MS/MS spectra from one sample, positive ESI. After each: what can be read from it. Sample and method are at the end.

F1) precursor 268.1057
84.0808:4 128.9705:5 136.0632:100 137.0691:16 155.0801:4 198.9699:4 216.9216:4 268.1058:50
Mass differences fit C5H8O4 to 136.0632. No confident formula. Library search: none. Retention 19 s.

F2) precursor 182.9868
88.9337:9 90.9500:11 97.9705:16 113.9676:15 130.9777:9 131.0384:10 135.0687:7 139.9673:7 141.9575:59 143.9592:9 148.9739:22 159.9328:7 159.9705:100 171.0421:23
Ion formula probably C9H4NaOS+. This scan alone may not settle the call. Some main peaks are unassigned, so the spectrum may be mixed. Retention 36 s.

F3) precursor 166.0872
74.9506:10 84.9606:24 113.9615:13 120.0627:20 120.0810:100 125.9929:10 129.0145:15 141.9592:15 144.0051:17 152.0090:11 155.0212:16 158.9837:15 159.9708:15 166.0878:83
Mass differences fit CH2O2 to 120.0810. Formula candidates: C9H12NO2+, score 0.13. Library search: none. Retention 44 s.

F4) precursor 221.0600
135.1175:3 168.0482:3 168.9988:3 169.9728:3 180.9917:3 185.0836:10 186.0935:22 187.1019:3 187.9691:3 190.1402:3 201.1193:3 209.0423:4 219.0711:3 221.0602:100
Composition C10H10ClN4+; not identified further. This scan alone may not settle the call. Retention 76 s.

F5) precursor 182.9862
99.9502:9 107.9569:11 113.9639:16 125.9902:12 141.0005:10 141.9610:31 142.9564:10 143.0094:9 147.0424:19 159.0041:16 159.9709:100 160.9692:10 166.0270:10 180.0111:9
Ion formula probably C9H4NaOS+. This scan alone may not settle the call. Some main peaks are unassigned, so the spectrum may be mixed. Retention 86 s.

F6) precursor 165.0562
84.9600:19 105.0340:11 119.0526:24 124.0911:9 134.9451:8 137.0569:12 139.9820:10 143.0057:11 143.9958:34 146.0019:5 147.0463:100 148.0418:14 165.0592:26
Mass differences fit H2O to 147.0463, C2H4O2 to 105.0340. No confident formula. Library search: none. Retention 93 s.

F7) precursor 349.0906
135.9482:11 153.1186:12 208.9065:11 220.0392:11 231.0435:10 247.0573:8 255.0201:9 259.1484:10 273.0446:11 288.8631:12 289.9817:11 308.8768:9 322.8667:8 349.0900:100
Ion formula probably C15H18NaO8+. This scan alone may not settle the call. Retention 93 s.

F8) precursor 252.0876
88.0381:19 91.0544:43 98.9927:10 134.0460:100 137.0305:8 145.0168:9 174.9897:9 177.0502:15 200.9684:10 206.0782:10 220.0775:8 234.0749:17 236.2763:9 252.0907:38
C12H14NO5+; most likely C12H13NO5 as [M+H]+. No structure assigned. Retention 104 s.

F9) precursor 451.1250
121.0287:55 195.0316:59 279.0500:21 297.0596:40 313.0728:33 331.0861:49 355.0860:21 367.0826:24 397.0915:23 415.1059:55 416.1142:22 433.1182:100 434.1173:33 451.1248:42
Composition C21H23O11+; not identified further. This scan alone may not settle the call. Retention 111 s.

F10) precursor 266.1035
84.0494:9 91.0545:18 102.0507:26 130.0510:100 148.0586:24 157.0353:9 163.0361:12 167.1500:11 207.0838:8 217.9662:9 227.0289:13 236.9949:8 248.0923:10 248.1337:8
C13H16NO5+; most likely C13H15NO5 as [M+H]+. No structure assigned. Retention 116 s.

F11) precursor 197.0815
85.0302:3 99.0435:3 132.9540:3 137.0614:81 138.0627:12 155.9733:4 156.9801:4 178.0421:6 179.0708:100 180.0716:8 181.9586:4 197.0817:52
C10H13O4+; most likely C10H12O4 as [M+H]+. No structure assigned. This scan alone may not settle the call. Retention 118 s.
Candidates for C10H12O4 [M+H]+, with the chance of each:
  Xanthoxylin, COc1cc(O)c(C(C)=O)c(OC)c1: 12%
  4-acetyl-3,5-dihydroxy-6,6-dimethylcyclohexa-2,4-dien-1-one, CC(=O)C1=C(O)C(C)(C)C(=O)C=C1O: 5%
  2-acetyl-2,3,4,5-tetrahydrooxonine-6,9-dione, CC(=O)C1CCCC(=O)C=CC(=O)O1: 4%
  other: 79%
Assigned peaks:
  179.0708: C10H11O3+ loss of H2O
  197.0817: precursor

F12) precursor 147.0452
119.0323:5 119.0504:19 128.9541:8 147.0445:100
Ion formula probably C9H7O2+. This scan alone may not settle the call. Retention 125 s.

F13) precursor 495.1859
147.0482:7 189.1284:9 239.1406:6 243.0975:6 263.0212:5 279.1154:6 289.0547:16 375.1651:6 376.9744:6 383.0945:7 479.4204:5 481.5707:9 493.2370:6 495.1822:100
Ion formula probably C22H32NaO11+. This ion alone may not settle the call. Retention 130 s.

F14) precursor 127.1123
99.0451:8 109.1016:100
Composition C8H15O+; not identified further. This scan alone may not settle the call. Retention 132 s.
Assigned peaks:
  109.1016: C8H13+ loss of H2O

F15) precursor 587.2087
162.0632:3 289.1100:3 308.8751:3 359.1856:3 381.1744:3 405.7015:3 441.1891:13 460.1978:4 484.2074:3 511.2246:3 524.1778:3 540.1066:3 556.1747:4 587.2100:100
No confident formula. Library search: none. Retention 143 s.

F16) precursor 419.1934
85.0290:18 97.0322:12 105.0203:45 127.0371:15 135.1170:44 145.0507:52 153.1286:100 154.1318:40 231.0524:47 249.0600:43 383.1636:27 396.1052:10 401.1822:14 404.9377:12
Ion formula probably C19H31O10+. This scan alone may not settle the call. Retention 154 s.

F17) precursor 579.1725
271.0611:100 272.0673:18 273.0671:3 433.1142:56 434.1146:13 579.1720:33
Tentatively Isorhoifolin, CC1OC(OCC2OC(Oc3cc(O)c4c(=O)cc(-c5ccc(O)cc5)oc4c3)C(O)C(O)C2O)C(O)C(O)C1O or a related isomer (C27H30O14, [M+H]+). Retention 159 s.
Candidates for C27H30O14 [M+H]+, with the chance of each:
  Isorhoifolin, CC1OC(OCC2OC(Oc3cc(O)c4c(=O)cc(-c5ccc(O)cc5)oc4c3)C(O)C(O)C2O)C(O)C(O)C1O: 68%
  other: 32%
Assigned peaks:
  271.0611: C15H11O5+
  433.1142: C21H21O10+
  579.1720: precursor

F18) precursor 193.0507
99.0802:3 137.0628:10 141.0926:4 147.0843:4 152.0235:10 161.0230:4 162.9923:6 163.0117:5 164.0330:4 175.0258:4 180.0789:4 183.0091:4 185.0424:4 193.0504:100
Composition C10H9O4+; not identified further. This scan alone may not settle the call. Retention 167 s.

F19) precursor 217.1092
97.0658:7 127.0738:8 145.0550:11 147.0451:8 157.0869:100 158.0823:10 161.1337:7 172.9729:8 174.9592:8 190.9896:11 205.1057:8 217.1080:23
Mass differences fit C2H4O2 to 157.0869. Formula candidates: C11H13N4O+, score 0.14. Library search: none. Retention 171 s.

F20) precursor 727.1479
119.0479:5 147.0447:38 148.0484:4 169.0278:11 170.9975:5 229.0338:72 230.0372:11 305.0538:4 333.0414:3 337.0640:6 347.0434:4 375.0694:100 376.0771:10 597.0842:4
Ion formula probably C32H32NaO18+. Retention 175 s.
Assigned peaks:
  119.0479: C8H7O+
  147.0447: C9H7O2+
  229.0338: C9H9O7+

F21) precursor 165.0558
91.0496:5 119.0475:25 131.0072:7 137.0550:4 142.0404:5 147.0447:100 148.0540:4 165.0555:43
Mass differences fit H2O to 147.0447. Formula candidates: C9H9O3+, score 0.91. Top candidate: [M+H]+ of C9H8O3. Under C9H9O3+: fragments: 147.0447 C9H7O2+, 119.0475 C8H7O+. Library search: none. Retention 175 s.

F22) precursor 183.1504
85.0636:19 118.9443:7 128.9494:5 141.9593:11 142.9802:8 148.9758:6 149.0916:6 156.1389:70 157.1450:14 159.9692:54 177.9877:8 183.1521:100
Mass differences fit HCN to 156.1389. No confident formula. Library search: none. Retention 176 s.

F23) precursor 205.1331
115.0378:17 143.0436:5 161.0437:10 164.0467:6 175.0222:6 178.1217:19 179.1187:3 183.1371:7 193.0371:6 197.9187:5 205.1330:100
Ion formula probably C12H17N2O+. This scan alone may not settle the call. Retention 176 s.

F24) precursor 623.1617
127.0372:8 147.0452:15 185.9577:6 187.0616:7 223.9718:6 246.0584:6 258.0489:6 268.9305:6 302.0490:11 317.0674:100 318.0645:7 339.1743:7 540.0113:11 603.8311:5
C28H31O16+; most likely C28H30O16 as [M+H]+. No structure assigned. This scan alone may not settle the call. Retention 178 s.
Assigned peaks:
  127.0372: C6H7O3+
  317.0674: C16H13O7+

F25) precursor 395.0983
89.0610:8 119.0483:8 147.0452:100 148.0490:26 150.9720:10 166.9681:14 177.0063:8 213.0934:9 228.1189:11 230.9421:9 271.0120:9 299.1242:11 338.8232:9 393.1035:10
Ion formula probably C18H19O10+. This scan alone may not settle the call. Retention 178 s.

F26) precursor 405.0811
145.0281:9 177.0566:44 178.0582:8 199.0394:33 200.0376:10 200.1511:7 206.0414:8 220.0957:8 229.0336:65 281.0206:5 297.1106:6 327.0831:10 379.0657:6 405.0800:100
C17H18NaO10+; most likely C17H18O10 as [M+Na]+. No structure assigned. This scan alone may not settle the call. Retention 186 s.
Candidates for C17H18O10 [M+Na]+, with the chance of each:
  COC(=O)C(O)C1OC(=O)C(O)C1OC(=O)C=Cc1ccc(O)c(OC)c1: 19%
  COC(=O)C(CC(=O)O)C(OC(=O)C=Cc1ccc(O)c(OC)c1)C(=O)O (in silico): 8%
  COC(=O)C(OC(=O)C=Cc1ccc(O)c(OC)c1)C(CC(=O)O)C(=O)O (in silico): 3%
  other: 70%
Assigned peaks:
  145.0281: C9H5O2+
  199.0394: C12H7O3+
  229.0336: C9H9O7+
  327.0831: C16H16NaO6+ loss of CH2O4
  405.0800: precursor

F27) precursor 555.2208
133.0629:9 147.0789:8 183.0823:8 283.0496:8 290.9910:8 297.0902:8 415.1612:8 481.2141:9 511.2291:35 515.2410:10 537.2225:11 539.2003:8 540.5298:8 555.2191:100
Ion formula probably C28H36NaO10+. Retention 209 s.
Assigned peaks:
  133.0629: C7H10NaO+
  415.1612: C19H27O10+
  511.2291: C27H36NaO8+ loss of CO2
  555.2191: precursor

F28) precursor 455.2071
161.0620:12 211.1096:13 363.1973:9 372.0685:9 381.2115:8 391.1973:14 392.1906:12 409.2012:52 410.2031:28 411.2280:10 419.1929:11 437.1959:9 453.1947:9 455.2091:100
Ion formula probably C26H31O7+. This scan alone may not settle the call. Retention 227 s.

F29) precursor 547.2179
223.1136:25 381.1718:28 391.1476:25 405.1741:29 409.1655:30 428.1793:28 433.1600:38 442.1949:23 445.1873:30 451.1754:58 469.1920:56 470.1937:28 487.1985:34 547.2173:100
Ion formula probably C28H35O11+. Retention 242 s.
Candidates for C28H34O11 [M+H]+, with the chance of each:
  CC(=O)OC1C(C)(C)C2CC(=O)OCC23C2CCC4(C)C(c5ccoc5)OC(=O)CC4(O)C24CC1(O)C3(O)O4: 19%
  other: 81%
Assigned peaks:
  405.1741: C18H29O10+
  409.1655: C24H25O6+
  433.1600: C26H25O6+
  445.1873: C24H29O8+
  451.1754: C26H27O7+ loss of C2H8O4
  487.1985: C26H31O9+ loss of C2H4O2
  547.2173: precursor

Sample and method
Source: Citrus medica
Mass spectrometer: maXis 4G
Strain: Citron
Material: leaf
Extract: ethanol
Data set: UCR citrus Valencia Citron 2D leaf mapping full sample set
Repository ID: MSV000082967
